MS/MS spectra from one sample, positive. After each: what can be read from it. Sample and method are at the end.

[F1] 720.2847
175.080 106
181.049 999 C9H9O4+
199.057 158
286.167 106
343.100 334 C15H19O9+
388.155 106 C24H22NO4+
536.121 110
570.215 106
605.590 130
673.256 190
Annotation: Ion formula probably C35H46NO15+. (p = 0.50). Retention time: 3.6 min.
Ranked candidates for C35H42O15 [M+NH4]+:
  COc1cc(CC2COC(c3ccc(OC4OC(COC(=O)c5cc(OC)c(O)c(OC)c5)C(O)C(O)C4O)c(OC)c3)C2CO)ccc1O: 15%
  COc1cc(C2c3cc(O)c(OC)cc3CC(CO)C2COC2OC(COC(=O)c3cc(OC)c(O)c(OC)c3)C(O)C(O)C2O)ccc1O: 4%
  something else: 81%

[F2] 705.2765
177.087 225
181.051 999 C9H9O4+
182.047 225
184.067 217
295.094 296 C18H15O4+
343.100 249 C15H19O9+
407.166 237 C21H27O8+
417.232 233
601.103 245
702.253 221
Annotation: C35H45O15+; most likely C35H44O15 as [M+H]+. No structure assigned. Class: Lignan glycosides. A better scan would help confirm this. (p = 0.93). Retention time: 3.6 min.
Ranked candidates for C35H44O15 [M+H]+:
  COc1cc(CC(CO)C(CO)Cc2ccc(OC3OC(COC(=O)c4cc(OC)c(O)c(OC)c4)C(O)C(O)C3O)c(OC)c2)ccc1O (in silico): 14%
  something else: 86%

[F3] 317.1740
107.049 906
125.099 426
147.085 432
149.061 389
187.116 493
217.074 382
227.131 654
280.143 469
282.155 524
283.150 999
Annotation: Ion formula probably C19H25O4+. A better scan would help confirm this. Much of the strong signal is not assigned to this ion. Retention time: 3.6 min.

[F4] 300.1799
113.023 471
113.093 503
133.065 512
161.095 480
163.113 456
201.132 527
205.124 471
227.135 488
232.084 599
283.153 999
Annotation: Ion formula probably C15H26NO5+. Much of the strong signal is not assigned to this ion. Retention time: 3.6 min.

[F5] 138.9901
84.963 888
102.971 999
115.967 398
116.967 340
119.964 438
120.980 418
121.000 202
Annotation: Reads as inorganic or metal-containing ion. (p = 0.80). Retention time: 3.6 min.

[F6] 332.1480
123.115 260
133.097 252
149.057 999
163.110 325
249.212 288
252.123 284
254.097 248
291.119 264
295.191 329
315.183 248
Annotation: Ion formula probably C18H22NO5+. A better scan would help confirm this. Much of the strong signal is not assigned to this ion. Retention time: 3.6 min.

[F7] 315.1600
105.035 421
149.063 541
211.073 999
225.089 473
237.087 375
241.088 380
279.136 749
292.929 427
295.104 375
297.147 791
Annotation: C19H23O4+; most likely C19H22O4 as [M+H]+. No structure assigned. Much of the strong signal is not assigned to this ion. Retention time: 3.5 min.

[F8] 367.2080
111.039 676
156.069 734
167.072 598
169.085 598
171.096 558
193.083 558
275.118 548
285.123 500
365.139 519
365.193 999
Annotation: Formula: undetermined. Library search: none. Retention time: 3.5 min.

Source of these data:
Organism or sample type: Homo sapiens
Mass spectrometer: maXis
Study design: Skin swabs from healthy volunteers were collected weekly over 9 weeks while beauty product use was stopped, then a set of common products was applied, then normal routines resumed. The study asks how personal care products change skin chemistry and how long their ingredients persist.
Time: week 9
Clinical group: healthy
Material: skin swab, Face
Treatment: personal products resumed
Method: C18 positive ESI, maXis Q-TOF
Data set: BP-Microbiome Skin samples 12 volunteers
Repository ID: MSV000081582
